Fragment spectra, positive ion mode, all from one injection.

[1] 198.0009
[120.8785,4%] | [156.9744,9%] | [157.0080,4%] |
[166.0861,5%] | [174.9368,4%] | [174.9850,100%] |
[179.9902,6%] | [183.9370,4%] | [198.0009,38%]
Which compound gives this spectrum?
Reads as inorganic or metal-containing ion. (p = 0.80). Eluted at 0.8 min.

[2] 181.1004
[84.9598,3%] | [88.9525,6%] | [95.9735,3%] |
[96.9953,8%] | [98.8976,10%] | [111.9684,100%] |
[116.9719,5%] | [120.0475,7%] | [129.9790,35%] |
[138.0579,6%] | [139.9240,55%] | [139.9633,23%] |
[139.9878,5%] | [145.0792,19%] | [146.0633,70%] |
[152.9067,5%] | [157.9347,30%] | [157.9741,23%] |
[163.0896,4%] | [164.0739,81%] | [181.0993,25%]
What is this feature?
Ion formula probably C6H17N2O2S+. A better scan would help confirm this. Some main peaks are unassigned, so the spectrum may be mixed. Eluted at 0.6 min.

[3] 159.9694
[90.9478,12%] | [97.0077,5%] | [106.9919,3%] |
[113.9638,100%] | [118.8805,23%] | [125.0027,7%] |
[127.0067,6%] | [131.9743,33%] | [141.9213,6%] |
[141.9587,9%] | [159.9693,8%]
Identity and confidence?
Reads as inorganic or metal-containing ion. (p = 0.80). Eluted at 0.6 min.

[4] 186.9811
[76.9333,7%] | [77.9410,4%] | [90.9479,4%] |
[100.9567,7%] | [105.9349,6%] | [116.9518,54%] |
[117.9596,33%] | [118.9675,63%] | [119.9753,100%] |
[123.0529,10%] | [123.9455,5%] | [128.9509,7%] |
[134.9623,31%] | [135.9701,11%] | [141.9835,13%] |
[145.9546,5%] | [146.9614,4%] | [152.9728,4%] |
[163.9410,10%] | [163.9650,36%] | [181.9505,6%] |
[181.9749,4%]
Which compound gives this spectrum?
Reads as inorganic or metal-containing ion. (p = 0.80). Eluted at 0.6 min.

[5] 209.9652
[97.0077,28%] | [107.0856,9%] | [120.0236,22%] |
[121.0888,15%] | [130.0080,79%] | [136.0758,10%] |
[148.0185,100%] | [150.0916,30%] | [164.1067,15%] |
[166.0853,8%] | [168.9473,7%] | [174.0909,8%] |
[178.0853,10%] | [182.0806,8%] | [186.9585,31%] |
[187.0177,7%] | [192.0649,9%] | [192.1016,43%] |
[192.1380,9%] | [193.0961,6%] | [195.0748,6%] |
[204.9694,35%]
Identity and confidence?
Losses from the precursor: SO3 to 130.0080. Eluted at 0.6 min.

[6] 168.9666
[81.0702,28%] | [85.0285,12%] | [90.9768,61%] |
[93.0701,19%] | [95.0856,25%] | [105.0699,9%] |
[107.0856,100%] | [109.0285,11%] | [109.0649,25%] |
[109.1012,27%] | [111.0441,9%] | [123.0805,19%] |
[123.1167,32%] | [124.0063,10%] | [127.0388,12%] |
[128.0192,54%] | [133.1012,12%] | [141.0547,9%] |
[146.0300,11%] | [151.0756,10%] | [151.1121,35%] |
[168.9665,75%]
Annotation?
Unknown. Eluted at 0.6 min.

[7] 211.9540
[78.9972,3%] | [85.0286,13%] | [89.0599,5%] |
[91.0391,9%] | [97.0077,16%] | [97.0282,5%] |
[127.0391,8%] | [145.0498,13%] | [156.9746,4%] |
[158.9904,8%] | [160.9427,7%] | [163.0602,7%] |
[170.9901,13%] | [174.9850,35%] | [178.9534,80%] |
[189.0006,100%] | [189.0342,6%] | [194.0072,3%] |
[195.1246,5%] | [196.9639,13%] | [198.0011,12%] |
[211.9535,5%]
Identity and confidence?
Not annotated. Eluted at 0.8 min.

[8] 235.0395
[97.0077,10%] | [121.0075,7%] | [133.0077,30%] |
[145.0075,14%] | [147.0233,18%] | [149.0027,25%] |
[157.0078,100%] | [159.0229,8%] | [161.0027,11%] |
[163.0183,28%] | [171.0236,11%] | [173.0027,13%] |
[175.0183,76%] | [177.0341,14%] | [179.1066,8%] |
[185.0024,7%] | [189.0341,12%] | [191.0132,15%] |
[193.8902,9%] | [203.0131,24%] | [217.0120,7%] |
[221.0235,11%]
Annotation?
Losses from the precursor: CH4O to 203.0131, CH2O2 to 189.0341, C2H4O2 to 175.0183, CH2O2 + H2O to 171.0236. Eluted at 0.8 min.

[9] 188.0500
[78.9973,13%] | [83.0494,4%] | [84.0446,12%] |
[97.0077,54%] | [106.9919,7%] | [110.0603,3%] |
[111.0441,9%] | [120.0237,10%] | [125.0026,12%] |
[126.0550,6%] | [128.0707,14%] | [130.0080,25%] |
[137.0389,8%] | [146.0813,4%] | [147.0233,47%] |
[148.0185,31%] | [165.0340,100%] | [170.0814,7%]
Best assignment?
Low-mass fragments fit 128.0707 C6H10NO2+, 126.0550 C6H8NO2+, 111.0441 C6H7O2+, 84.0446 C4H6NO+. Eluted at 0.8 min.

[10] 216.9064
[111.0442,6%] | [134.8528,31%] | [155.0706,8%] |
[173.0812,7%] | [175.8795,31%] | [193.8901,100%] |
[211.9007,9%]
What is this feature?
Reads as inorganic or metal-containing ion. (p = 0.80). Eluted at 0.6 min.

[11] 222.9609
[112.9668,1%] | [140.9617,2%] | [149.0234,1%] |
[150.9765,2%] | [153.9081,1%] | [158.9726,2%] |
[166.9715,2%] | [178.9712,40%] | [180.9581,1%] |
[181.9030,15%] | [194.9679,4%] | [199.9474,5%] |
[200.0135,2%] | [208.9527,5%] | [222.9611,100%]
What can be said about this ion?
Reads as inorganic or metal-containing ion. (p = 0.80). Eluted at 0.6 min.

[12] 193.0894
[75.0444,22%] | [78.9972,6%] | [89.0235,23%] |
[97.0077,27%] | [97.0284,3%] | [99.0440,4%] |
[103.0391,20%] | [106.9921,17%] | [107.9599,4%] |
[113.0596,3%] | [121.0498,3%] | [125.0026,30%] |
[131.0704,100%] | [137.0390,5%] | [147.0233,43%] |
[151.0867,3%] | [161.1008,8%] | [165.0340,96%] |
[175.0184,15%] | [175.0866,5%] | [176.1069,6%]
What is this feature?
Low-mass fragments fit 131.0704 C6H11O3+, 103.0391 C4H7O3+, 89.0235 C3H5O3+, 75.0444 C3H7O2+. Eluted at 0.7 min.

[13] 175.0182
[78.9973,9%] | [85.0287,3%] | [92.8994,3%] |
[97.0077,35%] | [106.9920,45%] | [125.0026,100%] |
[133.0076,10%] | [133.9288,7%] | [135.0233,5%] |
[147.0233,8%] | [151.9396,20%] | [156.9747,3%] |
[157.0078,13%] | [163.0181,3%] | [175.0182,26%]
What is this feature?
Losses from the precursor: H2O to 157.0078, C2H2O to 133.0076. Eluted at 0.8 min.

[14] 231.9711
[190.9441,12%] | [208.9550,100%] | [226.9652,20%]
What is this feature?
Reads as inorganic or metal-containing ion. (p = 0.80). Eluted at 0.6 min.

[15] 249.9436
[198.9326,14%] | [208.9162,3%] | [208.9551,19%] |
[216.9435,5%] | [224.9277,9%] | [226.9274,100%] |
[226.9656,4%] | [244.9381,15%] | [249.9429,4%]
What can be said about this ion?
Reads as inorganic or metal-containing ion. (p = 0.80). Eluted at 0.6 min.

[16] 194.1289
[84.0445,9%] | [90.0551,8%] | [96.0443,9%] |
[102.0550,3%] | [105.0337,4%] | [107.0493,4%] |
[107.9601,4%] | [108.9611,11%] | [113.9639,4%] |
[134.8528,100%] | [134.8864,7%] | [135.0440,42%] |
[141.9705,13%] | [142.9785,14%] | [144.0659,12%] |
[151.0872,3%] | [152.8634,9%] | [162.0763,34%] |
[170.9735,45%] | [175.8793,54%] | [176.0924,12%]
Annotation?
Low-mass fragments fit 96.0443 C5H6NO+, 84.0445 C4H6NO+. Eluted at 0.6 min.

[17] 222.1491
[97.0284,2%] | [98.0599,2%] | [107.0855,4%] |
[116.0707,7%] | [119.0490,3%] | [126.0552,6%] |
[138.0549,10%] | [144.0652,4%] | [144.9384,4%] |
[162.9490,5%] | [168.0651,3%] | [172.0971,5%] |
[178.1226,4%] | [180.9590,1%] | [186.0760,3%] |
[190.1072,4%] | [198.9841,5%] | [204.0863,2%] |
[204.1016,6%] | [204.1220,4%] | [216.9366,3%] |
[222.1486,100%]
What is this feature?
Ion formula C13H20NO2+; adduct and structure open. Eluted at 0.8 min.

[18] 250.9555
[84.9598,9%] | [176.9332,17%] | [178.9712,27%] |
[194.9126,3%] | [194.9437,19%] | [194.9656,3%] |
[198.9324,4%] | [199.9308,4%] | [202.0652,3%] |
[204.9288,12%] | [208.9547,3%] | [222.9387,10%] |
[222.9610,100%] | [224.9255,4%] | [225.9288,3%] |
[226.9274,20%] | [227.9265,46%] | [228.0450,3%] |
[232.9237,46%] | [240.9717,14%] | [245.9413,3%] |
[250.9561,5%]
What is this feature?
Reads as inorganic or metal-containing ion. (p = 0.80). Eluted at 0.6 min.

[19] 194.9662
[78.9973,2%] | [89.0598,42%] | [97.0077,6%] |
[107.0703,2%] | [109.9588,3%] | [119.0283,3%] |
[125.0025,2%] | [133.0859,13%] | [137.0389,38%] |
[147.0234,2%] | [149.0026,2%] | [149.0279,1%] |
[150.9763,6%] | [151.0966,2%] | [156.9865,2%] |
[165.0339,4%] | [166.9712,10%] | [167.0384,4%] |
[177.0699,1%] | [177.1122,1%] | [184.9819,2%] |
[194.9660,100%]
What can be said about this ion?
Losses from the precursor: CO to 166.9712, CO2 to 150.9763. Eluted at 0.8 min.

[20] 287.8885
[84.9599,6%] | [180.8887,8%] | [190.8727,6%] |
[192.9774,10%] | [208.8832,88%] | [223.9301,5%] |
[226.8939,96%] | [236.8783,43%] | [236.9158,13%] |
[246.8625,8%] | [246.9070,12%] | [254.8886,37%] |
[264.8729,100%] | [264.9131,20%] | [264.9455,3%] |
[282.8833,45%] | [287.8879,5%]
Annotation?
Reads as inorganic or metal-containing ion. (p = 0.80). Eluted at 0.6 min.

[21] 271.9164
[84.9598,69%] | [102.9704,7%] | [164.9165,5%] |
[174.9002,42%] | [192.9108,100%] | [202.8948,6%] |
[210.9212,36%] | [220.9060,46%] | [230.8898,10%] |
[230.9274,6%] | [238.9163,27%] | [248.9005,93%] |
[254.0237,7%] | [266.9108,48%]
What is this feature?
Reads as inorganic or metal-containing ion. (p = 0.80). Eluted at 0.6 min.

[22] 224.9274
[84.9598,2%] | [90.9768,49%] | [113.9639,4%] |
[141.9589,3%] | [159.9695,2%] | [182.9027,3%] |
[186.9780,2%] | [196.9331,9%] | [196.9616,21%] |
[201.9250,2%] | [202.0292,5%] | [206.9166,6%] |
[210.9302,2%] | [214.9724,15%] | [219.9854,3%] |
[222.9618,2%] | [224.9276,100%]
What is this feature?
Reads as inorganic or metal-containing ion. (p = 0.80). Eluted at 0.6 min.

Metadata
Source given for the study: environmental samples
MS platform: Q-Exactive
Preparation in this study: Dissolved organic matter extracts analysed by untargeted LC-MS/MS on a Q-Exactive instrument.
Method: Q-Exactive LC-MS/MS
Material: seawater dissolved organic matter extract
Project: DOM Scripps Pier - 02162016
Accession: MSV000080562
